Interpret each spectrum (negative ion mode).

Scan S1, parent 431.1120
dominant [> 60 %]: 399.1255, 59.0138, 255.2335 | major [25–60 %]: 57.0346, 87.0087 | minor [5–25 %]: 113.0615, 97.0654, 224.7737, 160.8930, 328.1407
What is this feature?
Unknown. The spectrum may be mixed. Retention time: 4.9 min. Energy setting: 30.

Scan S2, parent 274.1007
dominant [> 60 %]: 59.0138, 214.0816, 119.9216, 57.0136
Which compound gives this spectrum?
Best ion formula, uncertain: C12H17O7-. The selected precursor is its M+1 isotope peak. Retention time: 4.9 min. Energy setting: 30.

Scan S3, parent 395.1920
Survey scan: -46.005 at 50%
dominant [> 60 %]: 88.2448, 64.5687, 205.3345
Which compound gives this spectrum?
Best ion formula, uncertain: C17H31O10-. Another ion of the same compound would help confirm this. Much of the strong signal is not assigned to this ion. Retention time: 4.9 min. Energy setting: 30.

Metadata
Organism or sample type: Caenorhabditis elegans
MS platform: Thermo Orbitrap ID-X Tribrid
Sample: time: day 1 adult; material: whole worms (day 1 adults); method: negative mode lipidomics, C18; medium: NGM plates with OP50, 51 mM NaCl; genotype: osm-8(dr170) ptr-23(dr180) double mutant; sample source: C.Elegans tissue
Study: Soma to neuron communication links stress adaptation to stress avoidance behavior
